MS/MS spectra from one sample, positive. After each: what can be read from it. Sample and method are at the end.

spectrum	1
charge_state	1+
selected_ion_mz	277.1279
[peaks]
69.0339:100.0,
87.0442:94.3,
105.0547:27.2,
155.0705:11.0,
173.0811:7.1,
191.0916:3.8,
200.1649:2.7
[M+H]+ of C12H20O7, probably 3R-[3R-(3R-Hydroxybutyryloxy)-butyryloxy)buteric acid, CC(O)CC(=O)OC(C)CC(=O)OC(C)CC(=O)O. Likely class: Carboxylic acids and derivatives. (p = 0.76). Elutes at 2.3 min.
Chance of each structure for C12H20O7 [M+H]+: 3R-[3R-(3R-Hydroxybutyryloxy)-butyryloxy)buteric acid, CC(O)CC(=O)OC(C)CC(=O)OC(C)CC(=O)O: 76%; not listed: 24%
Annotated peaks: m/z 69.0339 C4H5O+; m/z 87.0442 C4H7O2+; m/z 105.0547 C4H9O3+; m/z 155.0705 C8H11O3+; m/z 173.0811 C8H13O4+

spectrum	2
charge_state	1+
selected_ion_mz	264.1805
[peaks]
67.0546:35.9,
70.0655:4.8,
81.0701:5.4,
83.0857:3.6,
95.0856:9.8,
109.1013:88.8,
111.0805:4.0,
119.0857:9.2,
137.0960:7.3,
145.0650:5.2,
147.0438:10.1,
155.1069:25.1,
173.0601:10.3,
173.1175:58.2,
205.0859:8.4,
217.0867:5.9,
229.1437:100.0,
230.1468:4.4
A weak lead: MG 9:1;O, C12H22O5, [M+NH4]+. (p = 0.55). Elutes at 2.3 min.
Annotated peaks: m/z 67.0546 C5H7+; m/z 81.0701 C6H9+; m/z 95.0856 C7H11+; m/z 109.1013 C8H13+; m/z 119.0857 C9H11+; m/z 137.0960 C9H13O+; m/z 145.0650 C10H9O+; m/z 155.1069 C9H15O2+; m/z 173.1175 C9H17O3+; m/z 229.1437 C12H21O4+

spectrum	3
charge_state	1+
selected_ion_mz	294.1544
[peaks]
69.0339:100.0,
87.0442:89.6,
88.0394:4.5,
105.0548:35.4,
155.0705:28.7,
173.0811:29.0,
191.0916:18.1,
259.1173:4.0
[M+NH4]+ of C12H20O7, probably 3R-[3R-(3R-Hydroxybutyryloxy)-butyryloxy)buteric acid, CC(O)CC(=O)OC(C)CC(=O)OC(C)CC(=O)O. (p = 0.71). Elutes at 2.3 min.
Chance of each structure for C12H20O7 [M+NH4]+: 3R-[3R-(3R-Hydroxybutyryloxy)-butyryloxy)buteric acid, CC(O)CC(=O)OC(C)CC(=O)OC(C)CC(=O)O: 71%; 2-[3-(4-hydroxybutanoyloxy)butanoyloxy]butanoic acid, CCC(OC(=O)CC(C)OC(=O)CCCO)C(=O)O: 4%; not listed: 25%
Annotated peaks: m/z 69.0339 C4H5O+; m/z 87.0442 C4H7O2+; m/z 105.0548 C4H9O3+; m/z 155.0705 C8H11O3+; m/z 173.0811 C8H13O4+; m/z 191.0916 C8H15O5+

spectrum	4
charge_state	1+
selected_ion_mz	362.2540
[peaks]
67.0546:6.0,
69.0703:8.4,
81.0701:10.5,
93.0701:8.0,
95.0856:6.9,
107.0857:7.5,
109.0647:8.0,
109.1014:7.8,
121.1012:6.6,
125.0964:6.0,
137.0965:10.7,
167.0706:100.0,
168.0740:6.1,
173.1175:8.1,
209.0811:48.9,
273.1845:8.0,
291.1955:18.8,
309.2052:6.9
Likely formula C18H32O6 ([M+NH4]+, ion C18H36NO6+). A better scan would help confirm this. (p = 0.92). Elutes at 2.5 min.
Chance of each structure for C18H32O6 [M+NH4]+: delta14-10-PhytoF, CCC(O)C=CC1OC(C(O)CCCCCCCC(=O)O)CC1O: 5%; delta14-9-PhytoF, CCC(O)C=CC(O)C1CC(O)C(CCCCCCCC(=O)O)O1: 5%; FA 18:2+4O, CCC(O)C1CC(O)C(C=CC(O)CCCCCCCC(=O)O)O1: 3%; not listed: 87%
Annotated peaks: m/z 67.0546 C5H7+; m/z 69.0703 C5H9+; m/z 81.0701 C6H9+; m/z 93.0701 C7H9+; m/z 95.0856 C7H11+; m/z 107.0857 C8H11+; m/z 109.0647 C7H9O+; m/z 109.1014 C8H13+; m/z 121.1012 C9H13+; m/z 125.0964 C8H13O+; m/z 137.0965 C9H13O+; m/z 167.0706 C9H11O3+; m/z 173.1175 C9H17O3+; m/z 273.1845 C18H25O2+; m/z 291.1955 C18H27O3+; m/z 309.2052 C18H29O4+

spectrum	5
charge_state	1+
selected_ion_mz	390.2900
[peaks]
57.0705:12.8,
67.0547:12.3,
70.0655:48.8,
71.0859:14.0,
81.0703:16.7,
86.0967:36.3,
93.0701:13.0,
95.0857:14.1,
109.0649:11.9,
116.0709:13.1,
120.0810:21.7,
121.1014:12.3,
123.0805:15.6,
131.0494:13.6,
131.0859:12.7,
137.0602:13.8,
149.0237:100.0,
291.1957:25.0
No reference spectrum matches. No formula scored well. Fragments with one fitting formula: 131.0859 C10H11+, 121.1014 C9H13+, 120.0810 C8H10N+, 116.0709 C5H10NO2+, 95.0857 C7H11+, 93.0701 C7H9+, 86.0967 C5H12N+, 81.0703 C6H9+, 71.0859 C5H11+, 70.0655 C4H8N+, 67.0547 C5H7+, 57.0705 C4H9+. Often a marker: 120.0810 (phenylalanine immonium), 86.0967 (leucine or isoleucine immonium), 70.0655 (proline immonium); isomers are possible. Elutes at 2.6 min.

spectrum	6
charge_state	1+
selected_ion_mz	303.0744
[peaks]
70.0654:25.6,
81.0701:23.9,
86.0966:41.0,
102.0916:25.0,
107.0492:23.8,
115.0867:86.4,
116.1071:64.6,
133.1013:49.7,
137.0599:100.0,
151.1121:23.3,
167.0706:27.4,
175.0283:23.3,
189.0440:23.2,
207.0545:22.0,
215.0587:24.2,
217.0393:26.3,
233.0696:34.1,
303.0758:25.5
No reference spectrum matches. No formula scored well. Fragments with one fitting formula: 151.1121 C10H15O+, 115.0867 C5H11N2O+, 102.0916 C5H12NO+, 86.0966 C5H12N+, 81.0701 C6H9+, 70.0654 C4H8N+. Often a marker: 86.0966 (leucine or isoleucine immonium), 70.0654 (proline immonium); isomers are possible. Elutes at 2.4 min.

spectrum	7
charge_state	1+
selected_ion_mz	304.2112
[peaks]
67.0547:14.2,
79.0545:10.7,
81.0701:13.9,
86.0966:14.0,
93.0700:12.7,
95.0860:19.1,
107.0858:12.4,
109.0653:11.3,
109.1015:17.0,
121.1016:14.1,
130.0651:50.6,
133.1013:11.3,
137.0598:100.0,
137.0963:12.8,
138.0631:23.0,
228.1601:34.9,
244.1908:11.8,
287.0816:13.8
Likely formula C15H29NO5 ([M+H]+, ion C15H30NO5+). A better scan would help confirm this. (p = 0.80). Elutes at 2.4 min.
Annotated peaks: m/z 67.0547 C5H7+; m/z 79.0545 C6H7+; m/z 81.0701 C6H9+; m/z 86.0966 C5H12N+; m/z 93.0700 C7H9+; m/z 95.0860 C7H11+; m/z 107.0858 C8H11+; m/z 109.0653 C7H9O+; m/z 109.1015 C8H13+; m/z 121.1016 C9H13+; m/z 130.0651 C9H8N+; m/z 133.1013 C10H13+; m/z 137.0598 C8H9O2+; m/z 137.0963 C9H13O+; m/z 228.1601 C12H22NO3+; m/z 244.1908 C13H26NO3+

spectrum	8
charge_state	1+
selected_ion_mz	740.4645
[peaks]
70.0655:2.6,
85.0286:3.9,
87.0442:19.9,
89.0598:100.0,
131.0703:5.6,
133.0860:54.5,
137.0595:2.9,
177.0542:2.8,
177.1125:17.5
[M+NH4]+ of C32H66O17, probably HO-PEG16-OH, OCCOCCOCCOCCOCCOCCOCCOCCOCCOCCOCCOCCOCCOCCOCCOCCO. Likely class: Organooxygen compounds. (p = 0.83). Elutes at 2.3 min.
Chance of each structure for C32H66O17 [M+NH4]+: HO-PEG16-OH, OCCOCCOCCOCCOCCOCCOCCOCCOCCOCCOCCOCCOCCOCCOCCOCCO: 83%; not listed: 17%
Annotated peaks: m/z 87.0442 C4H7O2+; m/z 89.0598 C4H9O2+ (*CCOCCO); m/z 131.0703 C6H11O3+; m/z 133.0860 C6H13O3+ (*CCOCCOCCO); m/z 177.1125 C8H17O4+ (*CCOCCOCCOCCO)

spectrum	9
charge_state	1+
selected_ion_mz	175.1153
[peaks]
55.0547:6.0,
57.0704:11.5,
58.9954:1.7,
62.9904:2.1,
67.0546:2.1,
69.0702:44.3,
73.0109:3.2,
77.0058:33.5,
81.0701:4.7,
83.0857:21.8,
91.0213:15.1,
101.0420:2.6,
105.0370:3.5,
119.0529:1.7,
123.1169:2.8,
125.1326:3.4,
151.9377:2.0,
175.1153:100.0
Likely formula C9H18OS ([M+H]+, ion C9H19OS+). (p = 0.78). Elutes at 2.5 min.
Annotated peaks: m/z 55.0547 C4H7+; m/z 57.0704 C4H9+; m/z 62.9904 CH3OS+; m/z 67.0546 C5H7+; m/z 69.0702 C5H9+; m/z 73.0109 C3H5S+; m/z 77.0058 C2H5OS+; m/z 81.0701 C6H9+; m/z 83.0857 C6H11+; m/z 91.0213 C3H7OS+; m/z 101.0420 C5H9S+; m/z 105.0370 C4H9OS+; m/z 123.1169 C9H15+; m/z 125.1326 C9H17+; m/z 175.1153 C9H19OS+ (precursor)

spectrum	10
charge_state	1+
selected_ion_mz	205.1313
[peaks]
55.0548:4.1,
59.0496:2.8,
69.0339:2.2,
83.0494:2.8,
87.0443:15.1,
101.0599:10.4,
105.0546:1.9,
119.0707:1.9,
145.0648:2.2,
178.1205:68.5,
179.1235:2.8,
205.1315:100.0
Best ion formula, uncertain: C10H18N2NaO+. (p = 0.51). Elutes at 2.5 min.
Annotated peaks: m/z 55.0548 C4H7+; m/z 59.0496 C3H7O+; m/z 83.0494 C5H7O+; m/z 178.1205 C9H17NNaO+; m/z 205.1315 C10H18N2NaO+ (precursor)

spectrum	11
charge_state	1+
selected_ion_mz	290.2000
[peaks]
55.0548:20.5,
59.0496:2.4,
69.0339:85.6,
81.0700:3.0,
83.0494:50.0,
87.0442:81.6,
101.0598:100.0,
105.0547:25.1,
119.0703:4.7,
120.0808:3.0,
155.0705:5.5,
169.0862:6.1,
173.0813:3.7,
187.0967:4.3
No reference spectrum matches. No formula scored well. Fragments with one fitting formula: 87.0442 C4H7O2+, 83.0494 C5H7O+, 69.0339 C4H5O+, 55.0548 C4H7+. Elutes at 2.5 min.

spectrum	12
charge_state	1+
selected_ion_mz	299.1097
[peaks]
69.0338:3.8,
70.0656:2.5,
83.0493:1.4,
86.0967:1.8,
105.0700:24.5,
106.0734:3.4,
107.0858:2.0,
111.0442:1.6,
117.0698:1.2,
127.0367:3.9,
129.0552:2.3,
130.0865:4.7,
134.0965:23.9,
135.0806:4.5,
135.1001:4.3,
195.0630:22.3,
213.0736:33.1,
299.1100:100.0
[M+Na]+ of C12H20O7; best candidate, uncertain: 3R-[3R-(3R-Hydroxybutyryloxy)-butyryloxy)buteric acid, CC(O)CC(=O)OC(C)CC(=O)OC(C)CC(=O)O. A better scan would help confirm this. (p = 0.65). Elutes at 2.3 min.
Chance of each structure for C12H20O7 [M+Na]+: 3R-[3R-(3R-Hydroxybutyryloxy)-butyryloxy)buteric acid, CC(O)CC(=O)OC(C)CC(=O)OC(C)CC(=O)O: 65%; not listed: 35%
Annotated peaks: m/z 69.0338 C4H5O+; m/z 83.0493 C5H7O+; m/z 105.0700 C8H9+; m/z 107.0858 C8H11+; m/z 111.0442 C6H7O2+; m/z 127.0367 C4H8NaO3+; m/z 129.0552 C6H9O3+; m/z 135.0806 C9H11O+; m/z 195.0630 C8H12NaO4+; m/z 213.0736 C8H14NaO5+; m/z 299.1100 C12H20NaO7+ (precursor)

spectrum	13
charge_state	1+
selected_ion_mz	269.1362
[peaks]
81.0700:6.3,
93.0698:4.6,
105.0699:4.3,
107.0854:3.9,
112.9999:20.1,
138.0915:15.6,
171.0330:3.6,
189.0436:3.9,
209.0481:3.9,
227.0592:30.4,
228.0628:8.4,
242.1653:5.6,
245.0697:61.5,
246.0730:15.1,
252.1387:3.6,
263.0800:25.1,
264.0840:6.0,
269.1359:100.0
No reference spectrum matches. No formula scored well. Fragments with one fitting formula: 107.0854 C8H11+, 105.0699 C8H9+, 93.0698 C7H9+, 81.0700 C6H9+. Elutes at 2.3 min.

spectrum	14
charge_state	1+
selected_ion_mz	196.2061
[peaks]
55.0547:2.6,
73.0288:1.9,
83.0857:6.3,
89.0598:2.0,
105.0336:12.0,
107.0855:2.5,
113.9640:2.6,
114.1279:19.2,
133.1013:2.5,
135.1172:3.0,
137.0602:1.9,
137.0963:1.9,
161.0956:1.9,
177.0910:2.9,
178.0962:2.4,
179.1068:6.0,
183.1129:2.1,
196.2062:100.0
[M+H]+ of C13H25N, probably N,N-Dicyclohexylmethylamine, CN(C1CCCCC1)C1CCCCC1. Elutes at 2.2 min.

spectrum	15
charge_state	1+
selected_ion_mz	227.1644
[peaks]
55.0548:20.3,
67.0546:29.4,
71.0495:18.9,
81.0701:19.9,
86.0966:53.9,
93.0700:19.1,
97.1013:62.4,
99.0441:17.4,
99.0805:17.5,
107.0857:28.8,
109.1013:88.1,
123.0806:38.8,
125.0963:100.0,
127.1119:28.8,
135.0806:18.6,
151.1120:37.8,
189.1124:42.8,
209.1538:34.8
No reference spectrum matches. No formula scored well. Losses from the precursor: H2O to 209.1538. Fragments with one fitting formula: 151.1120 C10H15O+, 109.1013 C8H13+, 107.0857 C8H11+, 97.1013 C7H13+, 93.0700 C7H9+, 81.0701 C6H9+, 71.0495 C4H7O+, 67.0546 C5H7+, 55.0548 C4H7+. Elutes at 2.2 min.

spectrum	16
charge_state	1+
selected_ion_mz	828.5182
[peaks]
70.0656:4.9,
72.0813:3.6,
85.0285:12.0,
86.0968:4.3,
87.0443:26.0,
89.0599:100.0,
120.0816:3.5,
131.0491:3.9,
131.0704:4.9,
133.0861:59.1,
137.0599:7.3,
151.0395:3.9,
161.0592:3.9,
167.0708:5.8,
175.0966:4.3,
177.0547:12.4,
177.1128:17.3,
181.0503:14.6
[M+NH4]+ of C36H74O19; best candidate, uncertain: OCCOCCOCCOCCOCCOCCOCCOCCOCCOCCOCCOCCOCCOCCOCCOCCOCCOCCO. Likely class: Organooxygen compounds. (p = 0.66). Elutes at 2.4 min.
Chance of each structure for C36H74O19 [M+NH4]+: OCCOCCOCCOCCOCCOCCOCCOCCOCCOCCOCCOCCOCCOCCOCCOCCOCCOCCO: 66%; not listed: 34%
Annotated peaks: m/z 85.0285 C4H5O2+; m/z 87.0443 C4H7O2+; m/z 89.0599 C4H9O2+; m/z 131.0704 C6H11O3+; m/z 133.0861 C6H13O3+; m/z 137.0599 C8H9O2+; m/z 167.0708 C9H11O3+; m/z 175.0966 C8H15O4+; m/z 177.0547 C10H9O3+; m/z 177.1128 C8H17O4+; m/z 181.0503 C9H9O4+

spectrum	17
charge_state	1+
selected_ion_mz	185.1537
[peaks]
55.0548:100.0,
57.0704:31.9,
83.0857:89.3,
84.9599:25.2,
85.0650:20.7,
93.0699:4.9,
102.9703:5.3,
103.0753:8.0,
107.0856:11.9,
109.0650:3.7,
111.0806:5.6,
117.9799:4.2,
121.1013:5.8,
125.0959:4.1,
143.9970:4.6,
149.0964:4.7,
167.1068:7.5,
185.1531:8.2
Likely formula C11H20O2 ([M+H]+, ion C11H21O2+). (p = 0.85). Elutes at 2.4 min.
Chance of each structure for C11H20O2 [M+H]+: 3-Hexenyl 2-methylbutyrate, CCC=CCCOC(=O)C(C)CC: 30%; 3-hexenyl isovalerate, CCC=CCCOC(=O)CC(C)C: 19%; 3-Hexenyl pentanoate, CCC=CCCOC(=O)CCCC: 19%; not listed: 32%
Annotated peaks: m/z 55.0548 C4H7+; m/z 57.0704 C4H9+; m/z 83.0857 C6H11+; m/z 85.0650 C5H9O+; m/z 93.0699 C7H9+; m/z 103.0753 C5H11O2+; m/z 107.0856 C8H11+; m/z 111.0806 C7H11O+; m/z 121.1013 C9H13+; m/z 125.0959 C8H13O+; m/z 185.1531 C11H21O2+ (precursor)

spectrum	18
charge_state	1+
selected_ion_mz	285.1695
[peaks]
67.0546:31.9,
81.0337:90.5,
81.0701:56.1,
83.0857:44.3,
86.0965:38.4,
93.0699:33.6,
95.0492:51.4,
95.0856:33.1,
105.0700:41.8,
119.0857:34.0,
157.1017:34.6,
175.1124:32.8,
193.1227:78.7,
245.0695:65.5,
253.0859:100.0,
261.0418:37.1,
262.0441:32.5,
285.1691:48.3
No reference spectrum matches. No formula scored well. Fragments with one fitting formula: 157.1017 C12H13+, 119.0857 C9H11+, 105.0700 C8H9+, 95.0856 C7H11+, 93.0699 C7H9+, 86.0965 C5H12N+, 83.0857 C6H11+, 81.0701 C6H9+, 81.0337 C5H5O+, 67.0546 C5H7+. Often a marker: 86.0965 (leucine or isoleucine immonium); isomers are possible. Elutes at 2.3 min.

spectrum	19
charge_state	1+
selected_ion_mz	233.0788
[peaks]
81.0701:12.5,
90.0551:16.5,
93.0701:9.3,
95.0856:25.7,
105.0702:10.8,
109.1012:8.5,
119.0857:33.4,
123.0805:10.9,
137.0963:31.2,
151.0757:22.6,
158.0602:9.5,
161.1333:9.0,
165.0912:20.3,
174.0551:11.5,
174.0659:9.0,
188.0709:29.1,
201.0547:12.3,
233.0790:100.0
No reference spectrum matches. No formula scored well. Fragments with one fitting formula: 119.0857 C9H11+, 109.1012 C8H13+, 105.0702 C8H9+, 95.0856 C7H11+, 93.0701 C7H9+, 90.0551 C3H8NO2+, 81.0701 C6H9+. Elutes at 2.5 min.

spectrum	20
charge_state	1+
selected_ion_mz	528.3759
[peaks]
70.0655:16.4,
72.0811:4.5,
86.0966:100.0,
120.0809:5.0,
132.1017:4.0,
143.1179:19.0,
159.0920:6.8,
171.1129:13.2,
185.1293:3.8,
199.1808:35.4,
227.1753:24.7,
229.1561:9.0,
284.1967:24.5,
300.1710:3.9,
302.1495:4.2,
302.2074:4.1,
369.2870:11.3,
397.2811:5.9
Tentatively CC(C)CC(N)C(=O)NC(C(=O)NC(C)C(=O)NC(CC(C)C)C(=O)NC(CC(C)C)C(=O)O)C(C)C or a related isomer (C26H49N5O6, [M+H]+). (p = 0.50). Elutes at 2.5 min.
Annotated peaks: m/z 70.0655 C4H8N+; m/z 72.0811 C4H10N+; m/z 86.0966 C5H12N+; m/z 120.0809 C8H10N+; m/z 143.1179 C7H15N2O+; m/z 159.0920 C10H11N2+; m/z 171.1129 C8H15N2O2+; m/z 199.1808 C11H23N2O+; m/z 227.1753 C12H23N2O2+; m/z 229.1561 C11H21N2O3+; m/z 284.1967 C14H26N3O3+; m/z 302.2074 C14H28N3O4+; m/z 369.2870 C19H37N4O3+; m/z 397.2811 C20H37N4O4+

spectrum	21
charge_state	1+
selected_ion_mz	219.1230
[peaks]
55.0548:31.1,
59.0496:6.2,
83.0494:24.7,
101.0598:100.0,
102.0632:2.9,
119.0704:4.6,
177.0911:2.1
Likely formula C10H18O5 ([M+H]+, ion C10H19O5+). (p = 0.88). Elutes at 2.3 min.
Chance of each structure for C10H18O5 [M+H]+: 5-(5-hydroxypentanoyloxy)pentanoic acid, O=C(O)CCCCOC(=O)CCCCO: 9%; 3-(3-hydroxypentanoyloxy)pentanoic acid, CCC(O)CC(=O)OC(CC)CC(=O)O: 5%; 4-(4-hydroxypentanoyloxy)pentanoic acid, CC(O)CCC(=O)OC(C)CCC(=O)O: 3%; not listed: 83%
Annotated peaks: m/z 55.0548 C4H7+; m/z 59.0496 C3H7O+; m/z 83.0494 C5H7O+; m/z 101.0598 C5H9O2+; m/z 119.0704 C5H11O3+

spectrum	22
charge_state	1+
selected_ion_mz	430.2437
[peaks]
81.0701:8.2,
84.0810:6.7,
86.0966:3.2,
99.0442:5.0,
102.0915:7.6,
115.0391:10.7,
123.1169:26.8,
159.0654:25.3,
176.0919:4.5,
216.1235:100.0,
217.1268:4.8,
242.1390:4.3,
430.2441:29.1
[M+H]+ of C21H35NO8, probably COC(=O)CCC(=O)OCCN1C(C)(C)CC(OC(=O)CCC(=O)OC)CC1(C)C. (p = 0.78). Elutes at 2.2 min.
Chance of each structure for C21H35NO8 [M+H]+: COC(=O)CCC(=O)OCCN1C(C)(C)CC(OC(=O)CCC(=O)OC)CC1(C)C: 78%; not listed: 22%
Annotated peaks: m/z 81.0701 C6H9+; m/z 84.0810 C5H10N+ tetrahydropyridinium (piperidine type); m/z 99.0442 C5H7O2+; m/z 102.0915 C5H12NO+; m/z 115.0391 C5H7O3+ (*C(=O)CCC(=O)OC); m/z 123.1169 C9H15+; m/z 159.0654 C7H11O4+ (*CCOC(=O)CCC(=O)OC); m/z 176.0919 C7H14NO4+; m/z 216.1235 C10H18NO4+; m/z 242.1390 C12H20NO4+; m/z 430.2441 C21H36NO8+ (precursor)

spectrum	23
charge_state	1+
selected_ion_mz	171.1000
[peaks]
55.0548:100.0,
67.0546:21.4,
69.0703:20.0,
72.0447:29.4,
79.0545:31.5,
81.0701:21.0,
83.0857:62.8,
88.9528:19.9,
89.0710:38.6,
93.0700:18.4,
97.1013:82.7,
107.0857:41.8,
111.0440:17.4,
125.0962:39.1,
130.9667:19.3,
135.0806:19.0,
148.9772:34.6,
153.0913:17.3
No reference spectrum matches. No formula scored well. Fragments with one fitting formula: 107.0857 C8H11+, 97.1013 C7H13+, 93.0700 C7H9+, 83.0857 C6H11+, 81.0701 C6H9+, 79.0545 C6H7+, 69.0703 C5H9+, 67.0546 C5H7+. Elutes at 2.4 min.

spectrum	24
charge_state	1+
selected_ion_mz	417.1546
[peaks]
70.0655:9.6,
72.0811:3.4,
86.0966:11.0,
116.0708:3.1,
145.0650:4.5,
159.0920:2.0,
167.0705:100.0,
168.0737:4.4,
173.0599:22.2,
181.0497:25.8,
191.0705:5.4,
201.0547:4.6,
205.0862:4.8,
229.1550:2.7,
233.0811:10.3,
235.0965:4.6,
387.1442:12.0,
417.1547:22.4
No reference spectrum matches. No formula scored well. Losses from the precursor: CH2O to 387.1442. Fragments with one fitting formula: 86.0966 C5H12N+, 70.0655 C4H8N+. Elutes at 2.4 min.

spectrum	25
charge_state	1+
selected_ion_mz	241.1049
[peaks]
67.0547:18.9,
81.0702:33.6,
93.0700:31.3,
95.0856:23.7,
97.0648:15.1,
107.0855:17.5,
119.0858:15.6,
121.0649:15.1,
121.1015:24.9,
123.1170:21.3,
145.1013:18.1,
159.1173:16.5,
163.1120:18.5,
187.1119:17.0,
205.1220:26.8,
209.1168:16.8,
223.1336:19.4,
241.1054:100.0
Best ion formula, uncertain: C10H18NaO5+. This ion alone may not settle the call. (p = 0.74). Elutes at 2.5 min.
Annotated peaks: m/z 67.0547 C5H7+; m/z 81.0702 C6H9+; m/z 93.0700 C7H9+; m/z 95.0856 C7H11+; m/z 97.0648 C6H9O+; m/z 107.0855 C8H11+; m/z 119.0858 C9H11+; m/z 121.0649 C8H9O+; m/z 121.1015 C9H13+; m/z 123.1170 C9H15+; m/z 241.1054 C10H18NaO5+ (precursor)

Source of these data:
Source given for the study: environmental samples
MS platform: Q Exactive
Preparation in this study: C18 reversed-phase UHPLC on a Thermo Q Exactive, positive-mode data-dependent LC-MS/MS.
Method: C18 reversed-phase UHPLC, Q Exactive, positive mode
Title: EMP 500 Metabolomics
Repository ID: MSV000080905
